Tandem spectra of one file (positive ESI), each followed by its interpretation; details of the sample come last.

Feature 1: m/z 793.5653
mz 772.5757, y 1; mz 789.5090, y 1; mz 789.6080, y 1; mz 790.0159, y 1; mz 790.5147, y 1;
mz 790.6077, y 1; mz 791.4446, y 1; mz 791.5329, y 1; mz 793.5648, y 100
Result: Best ion formula, uncertain: C40H82NaO13+. This ion alone may not settle the call. It comes off at 7.6 min.

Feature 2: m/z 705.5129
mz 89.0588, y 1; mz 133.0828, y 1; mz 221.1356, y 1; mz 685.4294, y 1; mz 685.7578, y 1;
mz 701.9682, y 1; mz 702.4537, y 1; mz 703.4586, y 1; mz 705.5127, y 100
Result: Best ion formula, uncertain: C36H74NaO11+. This ion alone may not settle the call. It comes off at 7.7 min.

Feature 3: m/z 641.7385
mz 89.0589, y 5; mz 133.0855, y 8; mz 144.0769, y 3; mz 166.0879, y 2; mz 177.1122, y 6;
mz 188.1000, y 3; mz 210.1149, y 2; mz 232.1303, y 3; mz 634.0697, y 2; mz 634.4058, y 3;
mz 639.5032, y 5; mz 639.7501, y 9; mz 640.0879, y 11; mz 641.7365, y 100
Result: Low-mass fragments fit 133.0855 C6H13O3+, 89.0589 C4H9O2+. Often a marker: 133.0855 (polyethylene glycol unit), 89.0589 (polyethylene glycol unit); isomers are possible. Formula: undetermined. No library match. It comes off at 7.7 min.

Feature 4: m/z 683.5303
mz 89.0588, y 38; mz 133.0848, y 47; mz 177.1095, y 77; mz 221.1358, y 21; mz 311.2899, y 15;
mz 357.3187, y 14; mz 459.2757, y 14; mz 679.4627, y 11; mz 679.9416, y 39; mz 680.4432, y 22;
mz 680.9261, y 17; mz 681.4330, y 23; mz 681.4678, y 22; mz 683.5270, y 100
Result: Best ion formula, uncertain: C36H75O11+. A better scan would help confirm this. Some main peaks are unassigned, so the spectrum may be mixed. It comes off at 7.7 min.

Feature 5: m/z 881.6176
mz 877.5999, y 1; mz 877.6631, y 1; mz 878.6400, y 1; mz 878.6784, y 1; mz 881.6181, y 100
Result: Best ion formula, uncertain: C44H90NaO15+. This ion alone may not settle the call. It comes off at 7.6 min.

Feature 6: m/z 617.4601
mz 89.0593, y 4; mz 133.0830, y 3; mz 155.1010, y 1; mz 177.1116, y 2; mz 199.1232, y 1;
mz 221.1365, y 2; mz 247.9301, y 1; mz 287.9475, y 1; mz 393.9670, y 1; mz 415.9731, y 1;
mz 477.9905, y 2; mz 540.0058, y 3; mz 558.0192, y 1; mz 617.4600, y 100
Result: Ion formula C32H66NaO9+; adduct and structure open. This ion alone may not settle the call. It comes off at 7.7 min.

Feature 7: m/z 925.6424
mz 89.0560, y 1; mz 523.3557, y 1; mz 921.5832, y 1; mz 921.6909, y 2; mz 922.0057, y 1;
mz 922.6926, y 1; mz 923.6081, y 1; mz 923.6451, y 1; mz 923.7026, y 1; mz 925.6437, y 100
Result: Best ion formula, uncertain: C46H94NaO16+. This ion alone may not settle the call. It comes off at 7.6 min.

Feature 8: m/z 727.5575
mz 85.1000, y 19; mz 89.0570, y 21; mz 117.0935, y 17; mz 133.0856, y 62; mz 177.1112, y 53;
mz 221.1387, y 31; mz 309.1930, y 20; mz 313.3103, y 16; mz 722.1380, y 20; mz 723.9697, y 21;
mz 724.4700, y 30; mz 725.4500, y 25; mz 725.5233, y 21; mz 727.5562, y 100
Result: Best ion formula, uncertain: C38H79O12+. It comes off at 7.6 min.

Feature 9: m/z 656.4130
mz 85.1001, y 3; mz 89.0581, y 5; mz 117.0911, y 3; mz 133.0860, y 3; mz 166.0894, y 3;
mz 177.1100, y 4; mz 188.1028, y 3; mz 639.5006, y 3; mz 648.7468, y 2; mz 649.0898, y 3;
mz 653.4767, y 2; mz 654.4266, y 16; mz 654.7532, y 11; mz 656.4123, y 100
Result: Low-mass fragments fit 133.0860 C6H13O3+, 117.0911 C6H13O2+. Often a marker: 133.0860 (polyethylene glycol unit); isomers are possible. Formula: undetermined. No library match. It comes off at 7.7 min.

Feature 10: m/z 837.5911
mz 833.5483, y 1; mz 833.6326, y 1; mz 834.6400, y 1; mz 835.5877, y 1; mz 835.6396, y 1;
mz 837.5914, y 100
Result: Best ion formula, uncertain: C42H86NaO14+. This ion alone may not settle the call. It comes off at 7.6 min.

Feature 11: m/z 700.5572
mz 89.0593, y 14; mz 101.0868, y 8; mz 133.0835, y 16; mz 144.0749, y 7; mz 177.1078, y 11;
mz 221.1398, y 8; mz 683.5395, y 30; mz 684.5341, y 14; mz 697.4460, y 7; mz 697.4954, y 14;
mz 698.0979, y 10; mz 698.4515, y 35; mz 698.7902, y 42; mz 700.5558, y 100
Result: Best ion formula, uncertain: C36H78NO11+. A better scan would help confirm this. It comes off at 7.7 min.

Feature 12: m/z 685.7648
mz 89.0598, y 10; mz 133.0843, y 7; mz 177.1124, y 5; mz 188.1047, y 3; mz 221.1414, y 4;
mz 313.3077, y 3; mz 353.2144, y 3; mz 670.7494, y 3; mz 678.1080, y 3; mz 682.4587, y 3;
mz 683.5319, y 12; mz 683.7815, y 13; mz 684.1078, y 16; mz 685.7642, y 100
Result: Low-mass fragments fit 89.0598 C4H9O2+. Often a marker: 89.0598 (polyethylene glycol unit); isomers are possible. Formula: undetermined. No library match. It comes off at 7.7 min.

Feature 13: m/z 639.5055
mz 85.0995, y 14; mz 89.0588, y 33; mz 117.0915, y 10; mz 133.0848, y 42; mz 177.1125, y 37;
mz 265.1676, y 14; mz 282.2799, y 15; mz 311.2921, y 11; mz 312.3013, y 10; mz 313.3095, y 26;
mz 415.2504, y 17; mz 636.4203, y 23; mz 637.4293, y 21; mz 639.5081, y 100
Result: Low-mass fragments fit 117.0915 C6H13O2+, 89.0588 C4H9O2+. Often a marker: 89.0588 (polyethylene glycol unit); isomers are possible. Formula: undetermined. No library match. It comes off at 7.7 min.

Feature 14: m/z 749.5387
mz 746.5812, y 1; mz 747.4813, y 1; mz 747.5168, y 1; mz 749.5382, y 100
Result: Best ion formula, uncertain: C38H78NaO12+. This ion alone may not settle the call. It comes off at 7.6 min.

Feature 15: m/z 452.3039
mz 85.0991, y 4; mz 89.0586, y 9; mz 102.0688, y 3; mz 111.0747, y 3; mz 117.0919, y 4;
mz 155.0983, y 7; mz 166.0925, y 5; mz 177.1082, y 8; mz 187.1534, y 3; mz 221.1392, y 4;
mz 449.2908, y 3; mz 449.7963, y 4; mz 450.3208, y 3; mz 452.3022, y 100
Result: Formula: undetermined. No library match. It comes off at 7.6 min.
